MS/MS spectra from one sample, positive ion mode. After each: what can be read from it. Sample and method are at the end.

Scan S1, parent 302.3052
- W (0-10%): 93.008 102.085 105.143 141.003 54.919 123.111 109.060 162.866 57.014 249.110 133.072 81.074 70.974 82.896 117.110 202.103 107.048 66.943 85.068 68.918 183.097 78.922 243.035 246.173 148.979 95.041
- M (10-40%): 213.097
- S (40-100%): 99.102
Ion formula probably C18H40NO2+. Much of the strong signal is not assigned to this ion. Eluted at 57.6 min.

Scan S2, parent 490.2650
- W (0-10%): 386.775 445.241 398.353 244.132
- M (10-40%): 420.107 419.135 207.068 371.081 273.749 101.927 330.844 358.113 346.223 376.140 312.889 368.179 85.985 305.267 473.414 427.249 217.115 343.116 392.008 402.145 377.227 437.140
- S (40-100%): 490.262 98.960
Neutral losses: CH3NO to 445.241. No formula scored well. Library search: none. Eluted at 57.6 min.

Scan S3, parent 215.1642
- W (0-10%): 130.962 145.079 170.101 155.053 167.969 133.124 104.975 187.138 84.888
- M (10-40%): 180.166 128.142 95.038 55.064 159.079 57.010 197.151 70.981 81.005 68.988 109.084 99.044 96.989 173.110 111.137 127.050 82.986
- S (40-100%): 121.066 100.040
No formula scored well. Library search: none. Eluted at 57.7 min.

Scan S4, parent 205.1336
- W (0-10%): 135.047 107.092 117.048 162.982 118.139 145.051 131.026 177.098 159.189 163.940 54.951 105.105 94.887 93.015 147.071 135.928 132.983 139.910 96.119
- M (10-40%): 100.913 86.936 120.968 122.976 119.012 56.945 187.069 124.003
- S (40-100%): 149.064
Ion formula probably C12H17N2O+. Much of the strong signal is not assigned to this ion. Eluted at 57.7 min.

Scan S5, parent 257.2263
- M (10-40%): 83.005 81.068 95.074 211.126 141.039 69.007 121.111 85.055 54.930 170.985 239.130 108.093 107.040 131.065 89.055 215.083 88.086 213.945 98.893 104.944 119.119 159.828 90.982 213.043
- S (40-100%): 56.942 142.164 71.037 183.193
No formula scored well. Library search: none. Eluted at 57.7 min.

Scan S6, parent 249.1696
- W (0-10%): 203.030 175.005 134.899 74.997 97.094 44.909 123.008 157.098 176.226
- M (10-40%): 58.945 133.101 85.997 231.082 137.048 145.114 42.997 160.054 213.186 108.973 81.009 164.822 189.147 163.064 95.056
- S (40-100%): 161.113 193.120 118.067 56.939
Neutral losses: C2H4O2 to 189.147. No formula scored well. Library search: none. Eluted at 57.7 min.

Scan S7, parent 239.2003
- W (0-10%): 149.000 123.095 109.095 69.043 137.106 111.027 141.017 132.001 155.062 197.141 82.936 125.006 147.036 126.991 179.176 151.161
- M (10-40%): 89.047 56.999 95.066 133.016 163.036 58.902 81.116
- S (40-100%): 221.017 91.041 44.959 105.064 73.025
Ion formula probably C15H27O2+. This scan alone may not settle the call. Much of the strong signal is not assigned to this ion. Eluted at 57.7 min.

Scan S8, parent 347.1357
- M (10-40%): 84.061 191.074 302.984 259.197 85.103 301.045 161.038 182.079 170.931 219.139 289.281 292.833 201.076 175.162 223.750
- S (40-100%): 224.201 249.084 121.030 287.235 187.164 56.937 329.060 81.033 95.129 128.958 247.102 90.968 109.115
Neutral losses: C6H10O4 to 201.076. No formula scored well. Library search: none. Eluted at 57.7 min.

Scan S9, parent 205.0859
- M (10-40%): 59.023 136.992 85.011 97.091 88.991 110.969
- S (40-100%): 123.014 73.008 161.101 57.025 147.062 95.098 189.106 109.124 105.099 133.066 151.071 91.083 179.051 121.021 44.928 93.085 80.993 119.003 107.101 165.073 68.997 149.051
Ion formula probably C12H13O3+. Much of the strong signal is not assigned to this ion. Eluted at 57.7 min.

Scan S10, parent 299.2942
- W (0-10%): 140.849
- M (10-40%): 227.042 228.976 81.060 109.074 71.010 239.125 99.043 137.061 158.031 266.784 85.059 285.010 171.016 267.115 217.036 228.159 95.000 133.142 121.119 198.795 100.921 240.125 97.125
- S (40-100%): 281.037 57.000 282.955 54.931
Ion formula probably C19H39O2+. Eluted at 57.7 min.

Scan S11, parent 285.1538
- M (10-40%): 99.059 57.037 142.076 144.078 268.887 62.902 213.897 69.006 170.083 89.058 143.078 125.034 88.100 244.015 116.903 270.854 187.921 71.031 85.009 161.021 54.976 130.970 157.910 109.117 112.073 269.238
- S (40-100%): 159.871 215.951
No formula scored well. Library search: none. Eluted at 57.7 min.

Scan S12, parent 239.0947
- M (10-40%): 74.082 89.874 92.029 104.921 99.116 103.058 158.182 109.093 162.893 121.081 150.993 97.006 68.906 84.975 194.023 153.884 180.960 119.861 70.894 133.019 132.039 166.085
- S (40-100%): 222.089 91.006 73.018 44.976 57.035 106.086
No formula scored well. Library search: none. Eluted at 57.8 min.

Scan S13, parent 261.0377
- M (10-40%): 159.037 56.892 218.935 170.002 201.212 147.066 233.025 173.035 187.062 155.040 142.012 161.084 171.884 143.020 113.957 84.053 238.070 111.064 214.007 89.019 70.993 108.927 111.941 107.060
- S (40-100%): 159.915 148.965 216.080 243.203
No formula scored well. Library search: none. Eluted at 57.8 min.

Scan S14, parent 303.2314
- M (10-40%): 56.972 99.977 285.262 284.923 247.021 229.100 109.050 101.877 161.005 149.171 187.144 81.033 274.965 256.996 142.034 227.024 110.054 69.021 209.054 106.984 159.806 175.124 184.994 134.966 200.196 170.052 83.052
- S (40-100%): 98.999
Ion formula probably C20H31O2+. This scan alone may not settle the call. Much of the strong signal is not assigned to this ion. Eluted at 57.8 min.

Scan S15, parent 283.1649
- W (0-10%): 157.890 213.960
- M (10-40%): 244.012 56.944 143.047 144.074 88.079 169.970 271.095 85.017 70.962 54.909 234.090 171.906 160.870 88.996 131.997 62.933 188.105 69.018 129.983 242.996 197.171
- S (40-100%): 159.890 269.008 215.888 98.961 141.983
Ion formula probably C14H23N2O4+. This scan alone may not settle the call. Much of the strong signal is not assigned to this ion. Eluted at 57.8 min.

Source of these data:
Organism: Homo sapiens
MS platform: Orbitrap Eclipse
Preparation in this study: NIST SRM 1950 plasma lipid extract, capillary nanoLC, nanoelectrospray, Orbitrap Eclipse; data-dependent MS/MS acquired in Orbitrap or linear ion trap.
Method: MS/MS in quadrupole linear ion trap
Material: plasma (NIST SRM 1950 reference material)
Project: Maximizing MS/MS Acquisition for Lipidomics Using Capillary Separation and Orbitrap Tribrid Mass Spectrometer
Keywords: lipidomics, nanoLC, tribrid instrument
